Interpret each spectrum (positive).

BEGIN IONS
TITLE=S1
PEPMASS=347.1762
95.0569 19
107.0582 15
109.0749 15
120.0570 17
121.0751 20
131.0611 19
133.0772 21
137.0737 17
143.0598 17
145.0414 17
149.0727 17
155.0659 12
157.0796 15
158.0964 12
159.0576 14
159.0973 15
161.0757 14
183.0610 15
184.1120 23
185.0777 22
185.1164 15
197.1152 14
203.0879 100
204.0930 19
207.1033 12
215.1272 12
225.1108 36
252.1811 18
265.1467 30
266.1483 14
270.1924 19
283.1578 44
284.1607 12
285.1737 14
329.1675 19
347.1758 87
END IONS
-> Composition C22H23N2O2+; not identified further. This ion alone may not settle the call. Much of the strong signal is not assigned to this ion. RT 194 s.

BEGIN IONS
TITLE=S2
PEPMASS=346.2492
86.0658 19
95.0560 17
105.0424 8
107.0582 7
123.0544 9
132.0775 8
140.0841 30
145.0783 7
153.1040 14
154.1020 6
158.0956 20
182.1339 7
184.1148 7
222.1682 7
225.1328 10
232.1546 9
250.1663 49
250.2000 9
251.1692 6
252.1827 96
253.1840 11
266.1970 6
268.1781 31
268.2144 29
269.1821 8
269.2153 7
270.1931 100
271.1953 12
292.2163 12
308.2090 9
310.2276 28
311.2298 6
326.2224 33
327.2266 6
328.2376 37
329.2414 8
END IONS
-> Losses from the precursor: H2O to 328.2376, 2 H2O to 310.2276, 3 H2O to 292.2163. Formula: undetermined. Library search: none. RT 175 s.

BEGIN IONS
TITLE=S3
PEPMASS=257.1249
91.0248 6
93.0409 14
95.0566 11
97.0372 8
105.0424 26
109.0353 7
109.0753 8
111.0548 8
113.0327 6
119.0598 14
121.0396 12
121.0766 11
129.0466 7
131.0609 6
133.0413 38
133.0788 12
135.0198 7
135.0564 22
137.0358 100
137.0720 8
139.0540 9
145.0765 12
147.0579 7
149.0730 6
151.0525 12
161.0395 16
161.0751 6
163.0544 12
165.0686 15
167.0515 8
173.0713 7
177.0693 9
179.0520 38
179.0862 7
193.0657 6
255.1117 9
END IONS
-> Small ions: 145.0765 C9H9N2+, 111.0548 C5H7N2O+. Formula: undetermined. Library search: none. RT 158 s.

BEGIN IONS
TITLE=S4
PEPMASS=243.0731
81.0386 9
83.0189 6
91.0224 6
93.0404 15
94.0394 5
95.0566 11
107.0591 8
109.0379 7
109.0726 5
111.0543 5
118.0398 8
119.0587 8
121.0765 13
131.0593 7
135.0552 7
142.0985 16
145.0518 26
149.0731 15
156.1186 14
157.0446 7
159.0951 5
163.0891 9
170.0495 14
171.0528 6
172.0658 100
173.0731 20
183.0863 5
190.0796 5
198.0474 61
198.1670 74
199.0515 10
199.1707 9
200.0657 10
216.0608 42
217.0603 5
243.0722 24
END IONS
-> Losses from the precursor: HCN to 216.0608. Small ions: 121.0765 C7H9N2+. Formula: undetermined. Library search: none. RT 189 s.

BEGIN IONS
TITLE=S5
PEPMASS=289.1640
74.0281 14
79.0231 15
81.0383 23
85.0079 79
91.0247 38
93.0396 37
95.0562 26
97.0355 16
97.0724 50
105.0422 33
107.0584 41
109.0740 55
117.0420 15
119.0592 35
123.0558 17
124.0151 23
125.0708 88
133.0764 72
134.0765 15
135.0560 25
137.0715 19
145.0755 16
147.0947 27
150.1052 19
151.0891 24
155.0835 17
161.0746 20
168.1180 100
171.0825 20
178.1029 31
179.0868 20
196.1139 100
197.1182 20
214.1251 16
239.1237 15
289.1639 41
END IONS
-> Small ions: 133.0764 C8H9N2+, 125.0708 C6H9N2O+. Formula: undetermined. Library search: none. RT 172 s.

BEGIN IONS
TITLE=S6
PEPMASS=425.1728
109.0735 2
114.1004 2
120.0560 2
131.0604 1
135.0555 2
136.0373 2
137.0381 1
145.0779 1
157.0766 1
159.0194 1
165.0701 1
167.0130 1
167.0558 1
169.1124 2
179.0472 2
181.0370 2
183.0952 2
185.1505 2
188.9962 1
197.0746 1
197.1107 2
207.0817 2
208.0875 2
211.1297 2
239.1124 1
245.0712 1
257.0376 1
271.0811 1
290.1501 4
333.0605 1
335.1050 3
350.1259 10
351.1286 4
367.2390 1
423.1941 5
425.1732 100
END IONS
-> Small ions: 165.0701 C13H9+, 131.0604 C8H7N2+, 120.0560 C6H6N3+. Formula: undetermined. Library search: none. RT 170 s.

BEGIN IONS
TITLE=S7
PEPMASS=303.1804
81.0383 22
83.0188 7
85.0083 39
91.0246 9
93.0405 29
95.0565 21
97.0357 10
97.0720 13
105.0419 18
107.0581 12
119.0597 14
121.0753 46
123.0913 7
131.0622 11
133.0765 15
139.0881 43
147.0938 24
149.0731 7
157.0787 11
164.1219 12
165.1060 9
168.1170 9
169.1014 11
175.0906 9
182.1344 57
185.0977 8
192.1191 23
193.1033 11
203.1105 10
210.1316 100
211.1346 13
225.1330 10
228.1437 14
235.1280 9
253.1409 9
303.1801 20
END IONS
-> Losses from the precursor: C6H6 to 225.1330. Small ions: 133.0765 C8H9N2+, 123.0913 C7H11N2+. Formula: undetermined. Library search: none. RT 185 s.

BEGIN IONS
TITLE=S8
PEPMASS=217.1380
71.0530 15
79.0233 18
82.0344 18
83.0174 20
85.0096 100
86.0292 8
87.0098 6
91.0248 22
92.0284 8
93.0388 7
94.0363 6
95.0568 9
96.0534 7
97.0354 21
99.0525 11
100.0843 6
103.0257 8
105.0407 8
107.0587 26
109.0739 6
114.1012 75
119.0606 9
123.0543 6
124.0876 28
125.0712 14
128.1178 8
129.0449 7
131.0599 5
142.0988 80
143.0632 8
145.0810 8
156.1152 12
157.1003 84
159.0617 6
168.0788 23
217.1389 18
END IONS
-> Formula: undetermined. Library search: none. RT 180 s.

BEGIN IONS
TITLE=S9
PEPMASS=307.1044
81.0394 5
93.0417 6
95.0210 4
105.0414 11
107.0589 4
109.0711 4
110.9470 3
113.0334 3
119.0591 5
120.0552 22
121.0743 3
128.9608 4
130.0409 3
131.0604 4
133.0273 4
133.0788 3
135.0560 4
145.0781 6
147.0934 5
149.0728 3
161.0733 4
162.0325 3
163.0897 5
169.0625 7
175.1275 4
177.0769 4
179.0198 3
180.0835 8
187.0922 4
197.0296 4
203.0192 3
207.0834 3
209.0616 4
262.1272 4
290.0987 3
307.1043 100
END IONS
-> Small ions: 131.0604 C8H7N2+, 120.0552 C6H6N3+. Formula: undetermined. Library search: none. RT 162 s.

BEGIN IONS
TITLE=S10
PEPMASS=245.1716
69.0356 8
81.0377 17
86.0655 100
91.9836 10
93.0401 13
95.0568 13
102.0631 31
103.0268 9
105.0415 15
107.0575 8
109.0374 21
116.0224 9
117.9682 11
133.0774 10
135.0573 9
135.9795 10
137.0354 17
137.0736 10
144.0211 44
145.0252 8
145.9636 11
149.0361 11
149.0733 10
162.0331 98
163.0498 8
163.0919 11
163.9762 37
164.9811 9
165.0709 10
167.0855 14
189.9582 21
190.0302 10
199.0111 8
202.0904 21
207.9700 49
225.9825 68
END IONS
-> Formula: undetermined. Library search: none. RT 146 s.

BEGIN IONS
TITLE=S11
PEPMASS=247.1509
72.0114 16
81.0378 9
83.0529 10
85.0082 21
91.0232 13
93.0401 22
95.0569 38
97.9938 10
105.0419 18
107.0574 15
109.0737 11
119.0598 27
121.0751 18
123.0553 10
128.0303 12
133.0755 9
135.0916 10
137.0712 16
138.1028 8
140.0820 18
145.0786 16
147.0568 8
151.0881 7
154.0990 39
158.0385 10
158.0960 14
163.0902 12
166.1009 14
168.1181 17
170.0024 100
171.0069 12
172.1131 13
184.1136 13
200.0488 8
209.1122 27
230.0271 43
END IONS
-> Small ions: 140.0820 C6H10N3O+, 135.0916 C8H11N2+. Formula: undetermined. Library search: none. RT 165 s.

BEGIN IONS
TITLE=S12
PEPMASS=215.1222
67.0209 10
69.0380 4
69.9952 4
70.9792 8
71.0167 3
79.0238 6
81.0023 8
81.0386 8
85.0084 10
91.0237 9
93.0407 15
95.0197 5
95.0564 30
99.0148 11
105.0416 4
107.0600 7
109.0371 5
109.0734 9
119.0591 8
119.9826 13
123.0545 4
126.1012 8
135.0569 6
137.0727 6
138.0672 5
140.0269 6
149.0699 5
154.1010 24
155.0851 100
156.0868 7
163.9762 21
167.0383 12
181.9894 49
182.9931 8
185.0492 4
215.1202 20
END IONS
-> Formula: undetermined. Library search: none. RT 164 s.

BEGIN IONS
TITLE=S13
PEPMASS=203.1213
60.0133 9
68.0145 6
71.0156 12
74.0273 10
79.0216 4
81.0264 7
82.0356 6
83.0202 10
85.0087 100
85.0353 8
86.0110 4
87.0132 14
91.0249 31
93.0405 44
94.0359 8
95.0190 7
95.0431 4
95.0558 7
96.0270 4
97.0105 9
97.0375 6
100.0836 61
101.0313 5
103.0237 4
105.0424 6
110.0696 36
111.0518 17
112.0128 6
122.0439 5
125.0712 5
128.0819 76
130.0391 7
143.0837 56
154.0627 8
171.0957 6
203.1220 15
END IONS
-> Formula: undetermined. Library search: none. RT 154 s.

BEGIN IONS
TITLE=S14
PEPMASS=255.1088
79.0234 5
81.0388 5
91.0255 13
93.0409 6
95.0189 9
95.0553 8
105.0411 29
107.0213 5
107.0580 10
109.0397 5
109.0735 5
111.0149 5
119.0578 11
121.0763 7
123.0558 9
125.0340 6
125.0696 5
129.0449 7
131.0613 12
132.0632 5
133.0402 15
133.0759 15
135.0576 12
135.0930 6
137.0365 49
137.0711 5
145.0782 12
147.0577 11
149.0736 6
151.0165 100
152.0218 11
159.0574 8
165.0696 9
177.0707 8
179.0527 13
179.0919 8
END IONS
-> Small ions: 137.0711 C7H9N2O+, 133.0759 C8H9N2+, 129.0449 C8H5N2+, 121.0763 C7H9N2+. Formula: undetermined. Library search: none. RT 170 s.

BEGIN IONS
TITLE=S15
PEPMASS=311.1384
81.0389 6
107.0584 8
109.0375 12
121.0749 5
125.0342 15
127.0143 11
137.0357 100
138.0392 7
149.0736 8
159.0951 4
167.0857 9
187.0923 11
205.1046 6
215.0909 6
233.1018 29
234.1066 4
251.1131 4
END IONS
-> Small ions: 167.0857 C13H11+, 125.0342 C5H5N2O2+. Formula: undetermined. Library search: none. RT 186 s.

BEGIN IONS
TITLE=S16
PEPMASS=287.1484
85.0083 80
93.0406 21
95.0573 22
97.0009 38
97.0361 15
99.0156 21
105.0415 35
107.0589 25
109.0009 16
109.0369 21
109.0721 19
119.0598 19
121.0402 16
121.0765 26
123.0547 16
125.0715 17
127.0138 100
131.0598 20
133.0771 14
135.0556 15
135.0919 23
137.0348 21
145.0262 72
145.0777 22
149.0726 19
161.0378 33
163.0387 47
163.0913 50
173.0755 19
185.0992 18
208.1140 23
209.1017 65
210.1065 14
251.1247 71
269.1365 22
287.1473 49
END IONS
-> Losses from the precursor: H2O to 269.1365, C6H6 to 209.1017. Small ions: 135.0919 C8H11N2+, 121.0765 C7H9N2+. Formula: undetermined. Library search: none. RT 163 s.

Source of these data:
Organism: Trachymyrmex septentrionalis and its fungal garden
Acquired on: impact HD
Study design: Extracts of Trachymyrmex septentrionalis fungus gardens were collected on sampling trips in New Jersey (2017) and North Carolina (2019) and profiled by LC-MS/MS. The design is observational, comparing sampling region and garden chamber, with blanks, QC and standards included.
This injection: extract: dichloromethane:methanol 2:1; material: fungus garden; latitude and longitude as deposited: 39.71 N, 74.66 W
Study: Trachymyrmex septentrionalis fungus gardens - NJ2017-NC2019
